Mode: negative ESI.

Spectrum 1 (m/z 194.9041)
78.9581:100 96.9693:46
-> Likely inorganic or metal-containing ion. Confidence 0.80. The spectrum may be mixed. RT = 8.6 min

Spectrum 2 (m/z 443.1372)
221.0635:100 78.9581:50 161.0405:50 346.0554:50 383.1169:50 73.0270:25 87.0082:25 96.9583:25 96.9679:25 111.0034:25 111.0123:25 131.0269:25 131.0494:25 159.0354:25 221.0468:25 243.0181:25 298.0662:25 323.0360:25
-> Best ion formula, uncertain: C16H27O14-. Another ion of the same compound would help confirm this. Some main peaks are unassigned, so the spectrum may be mixed. The spectrum may be mixed. RT = 8.5 min

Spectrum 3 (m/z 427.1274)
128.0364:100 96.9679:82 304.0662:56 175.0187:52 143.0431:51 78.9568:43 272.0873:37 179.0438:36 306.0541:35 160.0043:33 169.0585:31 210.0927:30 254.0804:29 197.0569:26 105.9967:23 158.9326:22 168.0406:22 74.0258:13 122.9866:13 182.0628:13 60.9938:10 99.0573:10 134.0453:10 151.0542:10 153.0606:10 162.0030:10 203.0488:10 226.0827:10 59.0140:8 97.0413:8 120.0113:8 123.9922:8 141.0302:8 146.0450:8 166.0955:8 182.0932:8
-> Fragments with one fitting formula: 99.0573 C4H7N2O-, 97.0413 C4H5N2O-, 74.0258 C2H4NO2-, 59.0140 C2H3O2-. RT = 8.3 min

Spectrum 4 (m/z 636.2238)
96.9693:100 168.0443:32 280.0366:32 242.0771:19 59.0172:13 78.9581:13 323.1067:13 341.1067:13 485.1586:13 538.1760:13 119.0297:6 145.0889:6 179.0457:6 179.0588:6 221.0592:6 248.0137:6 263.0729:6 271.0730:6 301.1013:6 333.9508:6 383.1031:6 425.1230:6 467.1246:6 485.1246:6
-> Formula candidates: C35H34ClF3N3O3- 0.37. The spectrum may be mixed. RT = 8.4 min

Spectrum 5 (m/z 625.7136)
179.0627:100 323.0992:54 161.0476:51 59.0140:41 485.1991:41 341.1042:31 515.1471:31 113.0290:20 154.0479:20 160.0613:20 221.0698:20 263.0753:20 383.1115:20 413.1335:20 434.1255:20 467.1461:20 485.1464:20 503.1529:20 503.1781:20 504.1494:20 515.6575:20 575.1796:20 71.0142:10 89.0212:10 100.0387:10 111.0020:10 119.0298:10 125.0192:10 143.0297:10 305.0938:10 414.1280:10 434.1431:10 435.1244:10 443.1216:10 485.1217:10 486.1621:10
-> Fragments with one fitting formula: 71.0142 C3H3O2-, 59.0140 C2H3O2-. RT = 8.5 min

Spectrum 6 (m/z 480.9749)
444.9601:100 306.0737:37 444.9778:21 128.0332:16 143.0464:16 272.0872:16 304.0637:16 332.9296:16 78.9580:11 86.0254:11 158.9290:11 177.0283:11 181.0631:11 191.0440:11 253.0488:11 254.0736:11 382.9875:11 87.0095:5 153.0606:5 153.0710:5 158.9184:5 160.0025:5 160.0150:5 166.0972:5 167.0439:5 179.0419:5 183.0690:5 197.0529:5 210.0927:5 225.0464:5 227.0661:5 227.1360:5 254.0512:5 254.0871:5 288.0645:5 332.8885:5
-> Fragments with one fitting formula: 87.0095 C3H3O3-, 86.0254 C3H4NO2-. The spectrum may be mixed. RT = 8.6 min

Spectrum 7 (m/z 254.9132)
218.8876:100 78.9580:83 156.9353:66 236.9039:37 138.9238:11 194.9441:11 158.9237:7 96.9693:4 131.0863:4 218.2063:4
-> Likely inorganic or metal-containing ion. Confidence 0.80. RT = 8.5 min

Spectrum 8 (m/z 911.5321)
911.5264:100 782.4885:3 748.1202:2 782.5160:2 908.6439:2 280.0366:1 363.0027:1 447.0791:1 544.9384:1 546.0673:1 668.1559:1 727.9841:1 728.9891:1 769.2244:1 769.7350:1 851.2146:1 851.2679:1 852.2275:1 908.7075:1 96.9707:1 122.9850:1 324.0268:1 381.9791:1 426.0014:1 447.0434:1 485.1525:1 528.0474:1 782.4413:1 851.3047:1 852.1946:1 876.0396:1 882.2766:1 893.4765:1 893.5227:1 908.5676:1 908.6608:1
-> Mass differences fit H2O to 893.5227, C5H7NO3 to 782.4885. RT = 8.7 min

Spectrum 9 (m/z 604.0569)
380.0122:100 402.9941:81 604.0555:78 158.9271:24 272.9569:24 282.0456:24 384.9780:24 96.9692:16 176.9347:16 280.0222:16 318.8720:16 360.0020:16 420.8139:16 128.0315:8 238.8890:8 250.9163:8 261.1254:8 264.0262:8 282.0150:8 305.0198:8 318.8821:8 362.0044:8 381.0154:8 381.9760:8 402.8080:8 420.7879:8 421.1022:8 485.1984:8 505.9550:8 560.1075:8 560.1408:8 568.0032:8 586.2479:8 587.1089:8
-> Best ion formula, uncertain: C17H24N3O17P2-. Confidence 0.58. The spectrum may be mixed. RT = 8.6 min.
Candidates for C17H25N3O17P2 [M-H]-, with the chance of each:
- CC(=O)NC1C(=O)C(O)C(CO)OC1OP(=O)(O)OP(=O)(O)OCC1OC(n2ccc(=O)[nH]c2=O)C(O)C1O 0.21
- CC(=O)NC1C(OP(=O)(O)OP(=O)(O)OCC2OC(n3ccc(=O)[nH]c3=O)C(O)C2O)OC(C=O)C(O)C1O 0.10
- other 0.69
Peak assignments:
- 604.0555 C17H24N3O17P2- (precursor)
- 421.1022 C15H22N2O10P-
- 96.9692 H2O4P-

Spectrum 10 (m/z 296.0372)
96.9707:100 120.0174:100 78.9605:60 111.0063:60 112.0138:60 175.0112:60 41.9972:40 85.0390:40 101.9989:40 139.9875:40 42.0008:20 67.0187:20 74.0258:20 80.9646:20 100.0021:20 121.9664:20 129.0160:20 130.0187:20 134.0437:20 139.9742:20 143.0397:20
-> The ion is C8H14N3O5S2-. Class: Carboxylic acids and derivatives. A better scan would help confirm this. Confidence 0.97. RT = 8.3 min.
Peak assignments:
- 112.0138 C3H2N3O2-
- 74.0258 C2H4NO2-
- 67.0187 C4H3O-
- 41.9972 CNO-

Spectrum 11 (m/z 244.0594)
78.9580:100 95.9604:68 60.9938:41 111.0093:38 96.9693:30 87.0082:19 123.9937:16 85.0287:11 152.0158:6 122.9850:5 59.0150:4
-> Best ion formula, uncertain: C6H15NO7P-. Another ion of the same compound would help confirm this. Confidence 0.84. RT = 8.2 min.
Peak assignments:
- 122.9850 C2H4O4P-
- 111.0093 C5H3O3-
- 96.9693 H2O4P-
- 87.0082 C3H3O3-
- 85.0287 C4H5O2-
- 78.9580 O3P-
- 60.9938 CHO3-
- 59.0150 C2H3O2-

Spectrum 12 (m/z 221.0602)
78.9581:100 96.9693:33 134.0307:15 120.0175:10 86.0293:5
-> The ion is C7H13N2O4S-. A better scan would help confirm this. Some main peaks are unassigned, so the spectrum may be mixed. RT = 8.3 min

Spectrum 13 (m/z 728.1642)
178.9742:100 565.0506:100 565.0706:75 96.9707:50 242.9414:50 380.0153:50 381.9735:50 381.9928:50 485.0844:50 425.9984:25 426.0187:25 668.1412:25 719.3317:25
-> Formula candidates: C23H39NO23P- 0.21. Mass differences fit C2H4O2 to 668.1412. RT = 8.3 min

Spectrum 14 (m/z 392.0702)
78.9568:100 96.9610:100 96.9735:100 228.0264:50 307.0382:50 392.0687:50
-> Likely inorganic or metal-containing ion. Confidence 0.65. RT = 8.3 min

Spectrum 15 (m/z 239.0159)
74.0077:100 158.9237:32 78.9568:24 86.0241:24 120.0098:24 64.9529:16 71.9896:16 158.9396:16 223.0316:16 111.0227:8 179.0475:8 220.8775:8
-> [M-H]- of C6H12N2O4S2, probably Cystine, NC(CSSCC(N)C(=O)O)C(=O)O. Confidence 0.79. RT = 8.3 min.
Candidates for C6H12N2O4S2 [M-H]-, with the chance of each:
- Cystine, NC(CSSCC(N)C(=O)O)C(=O)O 0.79
- NC(CSSCC(N)C(=O)O)OC=O 0.03
- other 0.18
Peak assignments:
- 86.0241 C3H4NO2-
- 74.0077 C2H4NS-
- 64.9529 HS2-

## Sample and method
Organism: Homo sapiens
Mass spectrometer: ABI Sciex 6600 TripleTOF
Strain: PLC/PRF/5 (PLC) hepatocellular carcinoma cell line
Material: Cultured cells
Genotype: circLARP2 knockout
This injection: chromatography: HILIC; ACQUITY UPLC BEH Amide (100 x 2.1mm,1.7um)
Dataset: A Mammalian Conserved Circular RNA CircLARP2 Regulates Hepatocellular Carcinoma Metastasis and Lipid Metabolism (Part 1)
